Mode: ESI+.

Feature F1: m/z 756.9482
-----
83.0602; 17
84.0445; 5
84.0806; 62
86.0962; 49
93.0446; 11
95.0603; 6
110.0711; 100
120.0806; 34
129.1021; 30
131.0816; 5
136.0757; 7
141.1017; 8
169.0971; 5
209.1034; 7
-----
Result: Fragments with one fitting formula: 110.0711 C5H8N3+, 86.0962 C5H12N+, 84.0806 C5H10N+. Often a marker: 110.0711 (histidine immonium), 86.0962 (leucine or isoleucine immonium), 84.0806 (lysine or pipecolate immonium); isomers are possible. The spectrum may be mixed. Eluted at 16.5 min. Collision energy 50.

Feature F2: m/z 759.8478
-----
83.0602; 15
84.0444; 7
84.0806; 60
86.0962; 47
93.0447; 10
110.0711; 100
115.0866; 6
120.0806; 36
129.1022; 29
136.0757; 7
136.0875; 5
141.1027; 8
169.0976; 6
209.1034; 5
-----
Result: Fragments with one fitting formula: 110.0711 C5H8N3+, 86.0962 C5H12N+, 84.0806 C5H10N+. Often a marker: 110.0711 (histidine immonium), 86.0962 (leucine or isoleucine immonium), 84.0806 (lysine or pipecolate immonium); isomers are possible. The spectrum may be mixed. Eluted at 16.6 min. Collision energy 50.

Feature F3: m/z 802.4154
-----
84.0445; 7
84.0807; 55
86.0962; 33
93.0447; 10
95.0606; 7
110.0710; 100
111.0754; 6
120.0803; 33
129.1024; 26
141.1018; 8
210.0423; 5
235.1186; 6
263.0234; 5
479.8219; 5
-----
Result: Fragments with one fitting formula: 110.0710 C5H8N3+, 86.0962 C5H12N+, 84.0807 C5H10N+. Often a marker: 110.0710 (histidine immonium), 86.0962 (leucine or isoleucine immonium), 84.0807 (lysine or pipecolate immonium); isomers are possible. The spectrum may be mixed. Eluted at 16.7 min. Collision energy 50.

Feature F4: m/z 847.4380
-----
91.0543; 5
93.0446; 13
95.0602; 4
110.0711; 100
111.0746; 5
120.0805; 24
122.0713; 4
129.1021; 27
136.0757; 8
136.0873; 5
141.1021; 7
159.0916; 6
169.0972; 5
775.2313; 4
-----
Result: Fragments with one fitting formula: 129.1021 C6H13N2O+, 120.0805 C8H10N+, 110.0711 C5H8N3+. Often a marker: 120.0805 (phenylalanine immonium), 110.0711 (histidine immonium); isomers are possible. Eluted at 16.7 min. Collision energy 50.

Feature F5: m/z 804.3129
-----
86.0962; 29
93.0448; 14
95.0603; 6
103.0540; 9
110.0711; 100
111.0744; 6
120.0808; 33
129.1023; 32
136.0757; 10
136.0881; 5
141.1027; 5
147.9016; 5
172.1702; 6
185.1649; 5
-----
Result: Fragments with one fitting formula: 129.1023 C6H13N2O+, 120.0808 C8H10N+, 110.0711 C5H8N3+. Often a marker: 120.0808 (phenylalanine immonium), 110.0711 (histidine immonium); isomers are possible. The spectrum may be mixed. Eluted at 16.7 min. Collision energy 50.

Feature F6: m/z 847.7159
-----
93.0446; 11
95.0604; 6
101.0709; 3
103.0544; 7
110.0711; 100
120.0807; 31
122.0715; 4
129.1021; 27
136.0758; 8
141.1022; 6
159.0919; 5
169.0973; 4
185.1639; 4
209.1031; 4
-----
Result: Fragments with one fitting formula: 129.1021 C6H13N2O+, 120.0807 C8H10N+, 110.0711 C5H8N3+. Often a marker: 120.0807 (phenylalanine immonium), 110.0711 (histidine immonium); isomers are possible. The spectrum may be mixed. Eluted at 16.7 min. Collision energy 50.

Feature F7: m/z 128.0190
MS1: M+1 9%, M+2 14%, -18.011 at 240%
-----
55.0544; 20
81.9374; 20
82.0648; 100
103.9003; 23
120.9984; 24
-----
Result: No confident match or formula. Eluted at 16.8 min. Collision energy 50.

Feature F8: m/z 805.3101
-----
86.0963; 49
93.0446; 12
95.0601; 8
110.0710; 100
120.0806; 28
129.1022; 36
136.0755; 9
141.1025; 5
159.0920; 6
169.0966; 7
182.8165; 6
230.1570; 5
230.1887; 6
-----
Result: Fragments with one fitting formula: 129.1022 C6H13N2O+, 110.0710 C5H8N3+, 86.0963 C5H12N+. Often a marker: 110.0710 (histidine immonium), 86.0963 (leucine or isoleucine immonium); isomers are possible. The spectrum may be mixed. Eluted at 16.8 min. Collision energy 50.

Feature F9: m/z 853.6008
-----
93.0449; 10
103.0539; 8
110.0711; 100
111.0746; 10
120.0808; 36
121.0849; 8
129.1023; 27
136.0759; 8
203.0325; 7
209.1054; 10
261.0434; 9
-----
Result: Fragments with one fitting formula: 129.1023 C6H13N2O+, 120.0808 C8H10N+, 110.0711 C5H8N3+. Often a marker: 120.0808 (phenylalanine immonium), 110.0711 (histidine immonium); isomers are possible. Eluted at 16.9 min. Collision energy 50.

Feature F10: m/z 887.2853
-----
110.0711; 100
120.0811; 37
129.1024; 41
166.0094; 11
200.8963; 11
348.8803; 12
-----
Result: Fragments with one fitting formula: 129.1024 C6H13N2O+, 120.0811 C8H10N+, 110.0711 C5H8N3+. Often a marker: 120.0811 (phenylalanine immonium), 110.0711 (histidine immonium); isomers are possible. The spectrum may be mixed. Eluted at 16.9 min. Collision energy 50.

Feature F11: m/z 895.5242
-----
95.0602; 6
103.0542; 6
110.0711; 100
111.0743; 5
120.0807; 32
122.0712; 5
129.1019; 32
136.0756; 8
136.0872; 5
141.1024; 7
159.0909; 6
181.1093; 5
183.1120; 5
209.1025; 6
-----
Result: Fragments with one fitting formula: 129.1019 C6H13N2O+, 120.0807 C8H10N+, 110.0711 C5H8N3+. Often a marker: 120.0807 (phenylalanine immonium), 110.0711 (histidine immonium); isomers are possible. The spectrum may be mixed. Eluted at 16.9 min. Collision energy 50.

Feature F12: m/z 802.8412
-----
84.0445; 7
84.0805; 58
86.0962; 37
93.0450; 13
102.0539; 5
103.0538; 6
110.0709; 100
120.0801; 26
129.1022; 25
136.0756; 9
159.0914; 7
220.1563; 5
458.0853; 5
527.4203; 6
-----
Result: Fragments with one fitting formula: 110.0709 C5H8N3+, 86.0962 C5H12N+, 84.0805 C5H10N+. Often a marker: 110.0709 (histidine immonium), 86.0962 (leucine or isoleucine immonium), 84.0805 (lysine or pipecolate immonium); isomers are possible. Eluted at 17.0 min. Collision energy 50.

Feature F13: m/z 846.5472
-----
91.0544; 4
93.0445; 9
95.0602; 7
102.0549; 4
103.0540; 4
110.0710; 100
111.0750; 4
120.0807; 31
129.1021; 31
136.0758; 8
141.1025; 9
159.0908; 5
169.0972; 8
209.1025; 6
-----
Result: Fragments with one fitting formula: 129.1021 C6H13N2O+, 120.0807 C8H10N+, 110.0710 C5H8N3+. Often a marker: 120.0807 (phenylalanine immonium), 110.0710 (histidine immonium); isomers are possible. The spectrum may be mixed. Eluted at 17.0 min. Collision energy 50.

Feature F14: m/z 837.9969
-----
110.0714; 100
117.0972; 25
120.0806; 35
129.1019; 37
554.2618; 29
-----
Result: Fragments with one fitting formula: 129.1019 C6H13N2O+, 120.0806 C8H10N+, 110.0714 C5H8N3+. Often a marker: 120.0806 (phenylalanine immonium), 110.0714 (histidine immonium); isomers are possible. The spectrum may be mixed. Eluted at 17.3 min. Collision energy 50.

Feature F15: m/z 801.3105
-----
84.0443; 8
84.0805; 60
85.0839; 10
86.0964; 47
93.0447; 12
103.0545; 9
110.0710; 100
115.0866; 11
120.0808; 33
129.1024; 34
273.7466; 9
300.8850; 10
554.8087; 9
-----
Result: Fragments with one fitting formula: 110.0710 C5H8N3+, 86.0964 C5H12N+, 84.0805 C5H10N+. Often a marker: 110.0710 (histidine immonium), 86.0964 (leucine or isoleucine immonium), 84.0805 (lysine or pipecolate immonium); isomers are possible. The spectrum may be mixed. Eluted at 17.3 min. Collision energy 50.

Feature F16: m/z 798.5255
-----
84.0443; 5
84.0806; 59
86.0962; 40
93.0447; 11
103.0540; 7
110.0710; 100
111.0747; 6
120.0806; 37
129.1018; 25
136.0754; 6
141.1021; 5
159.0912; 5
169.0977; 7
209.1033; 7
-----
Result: Fragments with one fitting formula: 110.0710 C5H8N3+, 86.0962 C5H12N+, 84.0806 C5H10N+. Often a marker: 110.0710 (histidine immonium), 86.0962 (leucine or isoleucine immonium), 84.0806 (lysine or pipecolate immonium); isomers are possible. The spectrum may be mixed. Eluted at 17.3 min. Collision energy 50.

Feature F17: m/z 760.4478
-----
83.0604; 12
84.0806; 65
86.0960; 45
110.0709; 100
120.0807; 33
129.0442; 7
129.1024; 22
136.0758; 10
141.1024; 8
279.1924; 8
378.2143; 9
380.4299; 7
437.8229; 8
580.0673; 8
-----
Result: Fragments with one fitting formula: 110.0709 C5H8N3+, 86.0960 C5H12N+, 84.0806 C5H10N+. Often a marker: 110.0709 (histidine immonium), 86.0960 (leucine or isoleucine immonium), 84.0806 (lysine or pipecolate immonium); isomers are possible. The spectrum may be mixed. Eluted at 17.3 min. Collision energy 50.

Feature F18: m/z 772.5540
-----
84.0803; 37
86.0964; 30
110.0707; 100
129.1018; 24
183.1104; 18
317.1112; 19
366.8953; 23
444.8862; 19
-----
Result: Fragments with one fitting formula: 110.0707 C5H8N3+, 86.0964 C5H12N+, 84.0803 C5H10N+. Often a marker: 110.0707 (histidine immonium), 86.0964 (leucine or isoleucine immonium), 84.0803 (lysine or pipecolate immonium); isomers are possible. The spectrum may be mixed. Eluted at 17.3 min. Collision energy 50.

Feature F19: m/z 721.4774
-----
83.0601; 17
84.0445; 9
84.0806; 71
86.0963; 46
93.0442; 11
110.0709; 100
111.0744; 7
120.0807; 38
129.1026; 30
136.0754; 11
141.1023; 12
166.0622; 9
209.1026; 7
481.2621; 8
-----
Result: Fragments with one fitting formula: 110.0709 C5H8N3+, 86.0963 C5H12N+, 84.0806 C5H10N+. Often a marker: 110.0709 (histidine immonium), 86.0963 (leucine or isoleucine immonium), 84.0806 (lysine or pipecolate immonium); isomers are possible. The spectrum may be mixed. Eluted at 17.4 min. Collision energy 50.

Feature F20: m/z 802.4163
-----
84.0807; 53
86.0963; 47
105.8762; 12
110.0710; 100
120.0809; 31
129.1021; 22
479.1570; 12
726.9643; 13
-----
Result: Fragments with one fitting formula: 110.0710 C5H8N3+, 86.0963 C5H12N+, 84.0807 C5H10N+. Often a marker: 110.0710 (histidine immonium), 86.0963 (leucine or isoleucine immonium), 84.0807 (lysine or pipecolate immonium); isomers are possible. Eluted at 17.4 min. Collision energy 50.

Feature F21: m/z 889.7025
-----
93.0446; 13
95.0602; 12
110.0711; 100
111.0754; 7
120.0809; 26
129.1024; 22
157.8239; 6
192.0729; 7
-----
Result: Fragments with one fitting formula: 129.1024 C6H13N2O+, 120.0809 C8H10N+, 110.0711 C5H8N3+. Often a marker: 120.0809 (phenylalanine immonium), 110.0711 (histidine immonium); isomers are possible. The spectrum may be mixed. Eluted at 17.4 min. Collision energy 50.

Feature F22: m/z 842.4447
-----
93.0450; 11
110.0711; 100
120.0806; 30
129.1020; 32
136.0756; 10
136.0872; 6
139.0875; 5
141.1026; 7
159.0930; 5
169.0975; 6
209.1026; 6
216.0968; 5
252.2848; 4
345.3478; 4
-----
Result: Fragments with one fitting formula: 129.1020 C6H13N2O+, 120.0806 C8H10N+, 110.0711 C5H8N3+. Often a marker: 120.0806 (phenylalanine immonium), 110.0711 (histidine immonium); isomers are possible. The spectrum may be mixed. Eluted at 17.5 min. Collision energy 50.

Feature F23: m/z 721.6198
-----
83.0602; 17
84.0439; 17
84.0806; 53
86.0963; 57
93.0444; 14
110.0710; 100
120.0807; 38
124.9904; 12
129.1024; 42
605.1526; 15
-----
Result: Fragments with one fitting formula: 110.0710 C5H8N3+, 86.0963 C5H12N+, 84.0806 C5H10N+. Often a marker: 110.0710 (histidine immonium), 86.0963 (leucine or isoleucine immonium), 84.0806 (lysine or pipecolate immonium); isomers are possible. Eluted at 17.5 min. Collision energy 50.

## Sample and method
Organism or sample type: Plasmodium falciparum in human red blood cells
MS platform: Thermo Orbitrap Exploris 240
Health: infected
Time: 8 h
Material: red blood cells
Dose: 41 µM
Strain: PfD7-GFP
Sample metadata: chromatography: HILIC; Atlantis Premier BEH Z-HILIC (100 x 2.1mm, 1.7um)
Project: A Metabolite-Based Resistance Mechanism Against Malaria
